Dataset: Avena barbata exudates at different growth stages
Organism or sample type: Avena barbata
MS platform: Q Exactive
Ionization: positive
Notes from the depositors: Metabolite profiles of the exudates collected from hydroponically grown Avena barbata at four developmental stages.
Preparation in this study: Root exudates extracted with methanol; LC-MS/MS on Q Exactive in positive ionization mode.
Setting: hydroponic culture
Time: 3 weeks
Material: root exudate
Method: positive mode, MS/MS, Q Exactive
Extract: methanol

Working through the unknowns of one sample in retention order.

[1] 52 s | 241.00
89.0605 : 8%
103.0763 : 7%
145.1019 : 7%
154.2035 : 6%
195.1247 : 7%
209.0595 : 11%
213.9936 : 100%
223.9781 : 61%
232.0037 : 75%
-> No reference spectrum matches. No formula scored well.

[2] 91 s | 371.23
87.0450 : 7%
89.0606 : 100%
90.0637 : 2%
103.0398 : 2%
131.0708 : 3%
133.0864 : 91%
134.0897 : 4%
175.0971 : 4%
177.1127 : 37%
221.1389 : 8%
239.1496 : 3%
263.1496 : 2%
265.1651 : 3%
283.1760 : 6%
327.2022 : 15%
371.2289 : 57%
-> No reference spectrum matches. No formula scored well. Low-mass fragments fit 133.0864 C6H13O3+, 89.0606 C4H9O2+, 87.0450 C4H7O2+. Often a marker: 133.0864 (polyethylene glycol unit), 89.0606 (polyethylene glycol unit); isomers are possible.

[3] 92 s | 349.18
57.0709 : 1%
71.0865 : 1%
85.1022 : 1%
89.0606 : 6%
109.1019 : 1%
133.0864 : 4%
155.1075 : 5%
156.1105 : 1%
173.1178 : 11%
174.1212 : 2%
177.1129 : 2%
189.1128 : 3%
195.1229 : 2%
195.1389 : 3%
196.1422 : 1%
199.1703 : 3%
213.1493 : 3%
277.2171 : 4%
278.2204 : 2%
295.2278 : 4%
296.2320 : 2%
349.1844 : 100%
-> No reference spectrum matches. No formula scored well. Low-mass fragments fit 155.1075 C9H15O2+, 133.0864 C6H13O3+, 109.1019 C8H13+, 89.0606 C4H9O2+, 85.1022 C6H13+, 71.0865 C5H11+, 57.0709 C4H9+. Often a marker: 133.0864 (polyethylene glycol unit), 89.0606 (polyethylene glycol unit); isomers are possible.

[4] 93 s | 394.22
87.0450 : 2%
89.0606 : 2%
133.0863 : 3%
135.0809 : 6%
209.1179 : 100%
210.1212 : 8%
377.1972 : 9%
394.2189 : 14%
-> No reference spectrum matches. No formula scored well. Low-mass fragments fit 135.0809 C9H11O+.

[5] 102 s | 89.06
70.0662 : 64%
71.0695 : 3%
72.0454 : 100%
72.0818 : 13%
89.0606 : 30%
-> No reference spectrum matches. No formula scored well.

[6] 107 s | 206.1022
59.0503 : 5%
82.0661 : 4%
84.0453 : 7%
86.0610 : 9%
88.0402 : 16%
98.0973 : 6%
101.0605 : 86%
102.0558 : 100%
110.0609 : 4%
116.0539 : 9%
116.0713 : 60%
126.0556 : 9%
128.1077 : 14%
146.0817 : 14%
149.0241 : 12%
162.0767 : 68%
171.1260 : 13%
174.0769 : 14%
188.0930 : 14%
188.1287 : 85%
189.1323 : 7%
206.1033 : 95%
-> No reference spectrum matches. No formula scored well. Low-mass fragments fit 146.0817 C6H12NO3+, 128.1077 C7H14NO+, 116.0713 C5H10NO2+, 102.0558 C4H8NO2+, 101.0605 C5H9O2+, 88.0402 C3H6NO2+, 86.0610 C4H8NO+, 84.0453 C4H6NO+.

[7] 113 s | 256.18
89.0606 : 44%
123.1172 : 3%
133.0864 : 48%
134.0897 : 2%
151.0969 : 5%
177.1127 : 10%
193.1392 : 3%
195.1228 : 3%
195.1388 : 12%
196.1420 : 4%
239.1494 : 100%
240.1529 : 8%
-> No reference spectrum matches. No formula scored well.

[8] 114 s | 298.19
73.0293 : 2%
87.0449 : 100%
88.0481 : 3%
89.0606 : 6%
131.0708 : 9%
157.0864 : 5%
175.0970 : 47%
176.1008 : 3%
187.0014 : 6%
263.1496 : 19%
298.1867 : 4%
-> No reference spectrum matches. No formula scored well. Low-mass fragments fit 89.0606 C4H9O2+, 87.0449 C4H7O2+.

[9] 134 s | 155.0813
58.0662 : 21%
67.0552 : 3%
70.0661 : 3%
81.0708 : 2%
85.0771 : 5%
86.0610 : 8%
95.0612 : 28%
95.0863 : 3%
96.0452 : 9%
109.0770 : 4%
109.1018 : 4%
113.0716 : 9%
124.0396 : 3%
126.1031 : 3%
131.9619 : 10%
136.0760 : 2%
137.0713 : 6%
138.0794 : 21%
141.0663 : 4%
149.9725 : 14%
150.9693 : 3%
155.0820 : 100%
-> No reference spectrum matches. No formula scored well. Low-mass fragments fit 141.0663 C6H9N2O2+, 113.0716 C5H9N2O+, 109.0770 C6H9N2+, 96.0452 C5H6NO+, 95.0612 C5H7N2+, 86.0610 C4H8NO+, 85.0771 C4H9N2+, 67.0552 C5H7+.

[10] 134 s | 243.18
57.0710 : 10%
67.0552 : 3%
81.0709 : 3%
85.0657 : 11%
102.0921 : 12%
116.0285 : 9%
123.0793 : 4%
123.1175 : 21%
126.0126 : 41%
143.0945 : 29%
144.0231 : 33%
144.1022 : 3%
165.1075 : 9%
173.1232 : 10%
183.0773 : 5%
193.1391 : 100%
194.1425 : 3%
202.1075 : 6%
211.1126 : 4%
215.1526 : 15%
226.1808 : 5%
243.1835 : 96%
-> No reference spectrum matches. No formula scored well. Low-mass fragments fit 123.1175 C9H15+, 102.0921 C5H12NO+, 85.0657 C5H9O+.

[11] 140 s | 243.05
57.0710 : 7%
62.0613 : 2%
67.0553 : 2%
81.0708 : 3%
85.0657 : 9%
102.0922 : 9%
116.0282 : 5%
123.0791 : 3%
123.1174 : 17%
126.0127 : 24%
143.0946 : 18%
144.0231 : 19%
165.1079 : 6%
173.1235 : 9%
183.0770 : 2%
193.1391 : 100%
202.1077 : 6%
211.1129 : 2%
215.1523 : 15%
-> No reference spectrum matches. No formula scored well. Low-mass fragments fit 85.0657 C5H9O+.

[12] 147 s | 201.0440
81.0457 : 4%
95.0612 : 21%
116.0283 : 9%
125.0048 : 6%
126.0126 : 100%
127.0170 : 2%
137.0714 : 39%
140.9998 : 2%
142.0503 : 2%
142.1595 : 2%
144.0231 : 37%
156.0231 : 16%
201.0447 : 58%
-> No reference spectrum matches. No formula scored well. Low-mass fragments fit 137.0714 C7H9N2O+, 95.0612 C5H7N2+.

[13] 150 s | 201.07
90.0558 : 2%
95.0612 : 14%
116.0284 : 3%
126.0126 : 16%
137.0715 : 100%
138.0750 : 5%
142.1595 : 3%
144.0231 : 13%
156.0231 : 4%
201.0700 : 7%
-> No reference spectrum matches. No formula scored well. Low-mass fragments fit 137.0715 C7H9N2O+, 95.0612 C5H7N2+.

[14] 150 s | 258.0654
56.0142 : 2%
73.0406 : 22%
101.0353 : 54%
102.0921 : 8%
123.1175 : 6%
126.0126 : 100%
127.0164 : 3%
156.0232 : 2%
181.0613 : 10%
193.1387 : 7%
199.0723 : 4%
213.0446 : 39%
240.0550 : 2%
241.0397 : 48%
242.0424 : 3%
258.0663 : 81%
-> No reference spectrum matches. No formula scored well. Low-mass fragments fit 102.0921 C5H12NO+, 101.0353 C3H5N2O2+, 73.0406 C2H5N2O+.

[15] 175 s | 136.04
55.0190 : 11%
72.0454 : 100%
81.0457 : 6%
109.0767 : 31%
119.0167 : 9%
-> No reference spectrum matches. No formula scored well. Low-mass fragments fit 72.0454 C3H6NO+.

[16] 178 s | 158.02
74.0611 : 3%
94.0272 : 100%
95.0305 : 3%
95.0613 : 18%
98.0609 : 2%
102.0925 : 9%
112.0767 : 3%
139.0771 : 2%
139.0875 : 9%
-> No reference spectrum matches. No formula scored well.

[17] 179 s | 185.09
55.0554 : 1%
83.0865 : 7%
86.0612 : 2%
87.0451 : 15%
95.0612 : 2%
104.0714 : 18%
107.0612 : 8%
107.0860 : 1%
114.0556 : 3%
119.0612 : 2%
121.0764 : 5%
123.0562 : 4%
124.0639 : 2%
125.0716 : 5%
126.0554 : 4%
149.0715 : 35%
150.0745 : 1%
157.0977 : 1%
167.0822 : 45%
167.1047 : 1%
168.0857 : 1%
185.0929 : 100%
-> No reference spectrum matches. No formula scored well. Low-mass fragments fit 104.0714 C4H10NO2+, 87.0451 C4H7O2+.

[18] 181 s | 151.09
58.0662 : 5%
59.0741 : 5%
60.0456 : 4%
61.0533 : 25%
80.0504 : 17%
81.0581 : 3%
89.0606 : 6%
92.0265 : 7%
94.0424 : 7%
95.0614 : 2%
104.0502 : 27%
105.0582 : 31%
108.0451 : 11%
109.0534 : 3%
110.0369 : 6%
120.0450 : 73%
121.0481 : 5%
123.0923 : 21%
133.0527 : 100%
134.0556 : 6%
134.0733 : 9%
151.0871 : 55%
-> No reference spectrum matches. No formula scored well.

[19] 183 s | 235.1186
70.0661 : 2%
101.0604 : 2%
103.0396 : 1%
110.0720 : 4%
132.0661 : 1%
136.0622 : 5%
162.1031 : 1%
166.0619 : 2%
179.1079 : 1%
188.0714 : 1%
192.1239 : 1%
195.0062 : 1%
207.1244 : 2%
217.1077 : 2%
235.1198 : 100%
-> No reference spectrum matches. No formula scored well. Low-mass fragments fit 162.1031 C9H12N3+, 103.0396 C4H7O3+, 101.0604 C5H9O2+, 70.0661 C4H8N+. Often a marker: 70.0661 (proline immonium); isomers are possible.

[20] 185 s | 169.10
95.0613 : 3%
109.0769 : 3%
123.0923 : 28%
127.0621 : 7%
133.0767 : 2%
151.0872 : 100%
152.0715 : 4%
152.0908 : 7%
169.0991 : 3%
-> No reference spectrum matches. No formula scored well.

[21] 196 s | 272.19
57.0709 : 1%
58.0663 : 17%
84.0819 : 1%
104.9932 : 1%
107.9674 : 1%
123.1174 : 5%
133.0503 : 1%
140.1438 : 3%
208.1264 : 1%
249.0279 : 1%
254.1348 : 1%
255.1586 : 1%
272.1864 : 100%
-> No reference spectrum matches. No formula scored well. Low-mass fragments fit 140.1438 C9H18N+, 123.1174 C9H15+, 84.0819 C5H10N+.

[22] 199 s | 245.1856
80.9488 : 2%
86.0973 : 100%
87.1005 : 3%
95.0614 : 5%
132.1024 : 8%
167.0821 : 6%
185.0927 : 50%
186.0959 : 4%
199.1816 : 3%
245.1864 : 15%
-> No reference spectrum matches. No formula scored well. Low-mass fragments fit 132.1024 C6H14NO2+, 86.0973 C5H12N+. Often a marker: 86.0973 (leucine or isoleucine immonium); isomers are possible.
